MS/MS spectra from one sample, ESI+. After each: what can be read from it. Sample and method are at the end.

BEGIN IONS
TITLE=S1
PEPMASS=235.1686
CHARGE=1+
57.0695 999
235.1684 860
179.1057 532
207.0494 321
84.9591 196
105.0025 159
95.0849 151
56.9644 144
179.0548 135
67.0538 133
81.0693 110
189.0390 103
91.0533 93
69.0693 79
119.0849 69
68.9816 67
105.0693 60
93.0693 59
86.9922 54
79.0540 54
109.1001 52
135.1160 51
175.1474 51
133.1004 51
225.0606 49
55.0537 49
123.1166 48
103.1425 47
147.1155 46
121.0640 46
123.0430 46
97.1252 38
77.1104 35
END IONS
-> [M+H]+ of C15H22O2; a weak lead is 3,5-Ditert-butyl-4-hydroxybenzaldehyde, CC(C)(C)c1cc(C=O)cc(C(C)(C)C)c1O or something close to it. (p = 0.51). Observed at 10.0 min.
Annotated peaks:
55.0537 C4H7+
57.0695 C4H9+
67.0538 C5H7+
69.0693 C5H9+
79.0540 C6H7+
81.0693 C6H9+
91.0533 C7H7+
93.0693 C7H9+
95.0849 C7H11+
105.0693 C8H9+
109.1001 C8H13+
119.0849 C9H11+
121.0640 C8H9O+
123.0430 C7H7O2+
123.1166 C9H15+
133.1004 C10H13+
135.1160 C10H15+
147.1155 C11H15+ (C4H8O2 lost)
175.1474 C13H19+ (C2H4O2 lost)
179.1057 C11H15O2+ (C4H8 lost)
235.1684 precursor
Structure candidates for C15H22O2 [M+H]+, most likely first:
3,5-Ditert-butyl-4-hydroxybenzaldehyde, CC(C)(C)c1cc(C=O)cc(C(C)(C)C)c1O: 0.35
3,5-Di-tert-butylsalicylaldehyde, CC(C)(C)c1cc(C=O)c(O)c(C(C)(C)C)c1: 0.12
other: 0.53

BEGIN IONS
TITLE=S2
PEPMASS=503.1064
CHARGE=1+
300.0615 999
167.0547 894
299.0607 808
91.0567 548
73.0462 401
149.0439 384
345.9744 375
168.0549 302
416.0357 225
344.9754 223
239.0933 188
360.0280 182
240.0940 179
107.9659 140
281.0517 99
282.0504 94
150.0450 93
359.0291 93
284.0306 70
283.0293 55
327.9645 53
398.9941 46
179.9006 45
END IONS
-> Likely siloxane background ion. (p = 0.95). Observed at 10.0 min.

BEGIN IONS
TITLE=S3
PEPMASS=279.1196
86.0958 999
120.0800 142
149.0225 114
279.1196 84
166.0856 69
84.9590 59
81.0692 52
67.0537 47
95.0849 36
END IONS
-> Low-mass fragments fit 120.0800 C8H10N+, 86.0958 C5H12N+, 81.0692 C6H9+. Observed at 10.1 min.

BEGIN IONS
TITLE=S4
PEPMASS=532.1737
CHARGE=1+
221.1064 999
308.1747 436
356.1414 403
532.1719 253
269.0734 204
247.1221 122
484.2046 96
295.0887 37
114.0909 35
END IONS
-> Ion C25H30N3O8S+, likely [M+H]+ of C25H29N3O8S; structure open. Likely class: Benzothiazepines. (p = 0.85). Observed at 10.1 min.
Annotated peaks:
269.0734 C15H13N2OS+
484.2046 C25H30N3O7+ (OS lost)
532.1719 precursor
Structure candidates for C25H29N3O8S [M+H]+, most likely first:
O=C(O)C1OC(OCCN2CCN(C3=Nc4ccccc4[S+]([O-])c4ccccc43)CC2)C(O)C(O)C1O (in silico): 0.13
other: 0.87

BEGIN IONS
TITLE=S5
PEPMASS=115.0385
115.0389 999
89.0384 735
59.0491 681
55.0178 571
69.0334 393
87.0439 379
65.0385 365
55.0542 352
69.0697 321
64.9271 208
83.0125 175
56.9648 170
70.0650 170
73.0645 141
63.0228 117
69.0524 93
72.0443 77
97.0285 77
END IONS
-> Precursor loses CO to 87.0439, CH4O to 83.0125, CH2O2 to 69.0334, C2H4O2 to 55.0178. Low-mass fragments fit 87.0439 C4H7O2+, 83.0125 C4H3O2+, 69.0334 C4H5O+, 65.0385 C5H5+, 63.0228 C5H3+, 59.0491 C3H7O+, 55.0542 C4H7+, 55.0178 C3H3O+. Observed at 10.1 min.

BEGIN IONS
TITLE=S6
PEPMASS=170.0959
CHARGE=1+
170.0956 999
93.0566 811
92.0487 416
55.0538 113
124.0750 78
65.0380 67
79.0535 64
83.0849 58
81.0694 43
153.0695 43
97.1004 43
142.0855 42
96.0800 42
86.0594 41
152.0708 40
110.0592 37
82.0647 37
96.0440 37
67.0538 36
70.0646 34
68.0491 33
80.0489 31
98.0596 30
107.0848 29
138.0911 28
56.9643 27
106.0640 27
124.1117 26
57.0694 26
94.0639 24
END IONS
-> Ion formula C12H12N+; adduct and structure open. A better scan would help confirm this. (p = 0.98). Observed at 10.0 min.
Annotated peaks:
55.0538 C4H7+
65.0380 C5H5+
67.0538 C5H7+
68.0491 C4H6N+
70.0646 C4H8N+
79.0535 C6H7+ (C6H5N lost)
81.0694 C6H9+ (C6H3N lost)
82.0647 C5H8N+ (C7H4 lost)
92.0487 C6H6N+ (C6H6 lost)
93.0566 C6H7N+•
153.0695 C12H9+ (NH3 lost)
170.0956 precursor

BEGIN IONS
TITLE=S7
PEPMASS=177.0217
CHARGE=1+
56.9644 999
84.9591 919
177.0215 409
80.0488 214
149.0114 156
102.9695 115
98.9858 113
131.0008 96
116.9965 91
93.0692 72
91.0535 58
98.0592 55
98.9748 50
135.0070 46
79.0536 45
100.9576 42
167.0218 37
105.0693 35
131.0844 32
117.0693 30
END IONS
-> Probably not a sample metabolite as such: calcium adduct ion, CaC8H9O2+. (p = 0.73). Observed at 10.1 min.

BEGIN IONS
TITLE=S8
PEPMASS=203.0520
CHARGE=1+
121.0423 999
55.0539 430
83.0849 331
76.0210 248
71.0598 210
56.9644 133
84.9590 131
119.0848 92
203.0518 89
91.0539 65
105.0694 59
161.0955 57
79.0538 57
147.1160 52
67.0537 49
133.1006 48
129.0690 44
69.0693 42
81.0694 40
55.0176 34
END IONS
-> Tentative composition C6H12NaO6+. This spectrum alone may not be enough to confirm it. Much of the strong signal is not assigned to this ion. Observed at 10.1 min.

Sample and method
Organism: Homo sapiens
Instrument: Orbitrap Fusion Lumos
Preparation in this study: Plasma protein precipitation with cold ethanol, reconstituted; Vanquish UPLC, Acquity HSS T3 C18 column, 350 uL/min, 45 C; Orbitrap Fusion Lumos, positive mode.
Method: C18 HSS T3, positive mode
Extract: cold ethanol protein precipitation
Material: plasma (NIST SRM 1950)
Study: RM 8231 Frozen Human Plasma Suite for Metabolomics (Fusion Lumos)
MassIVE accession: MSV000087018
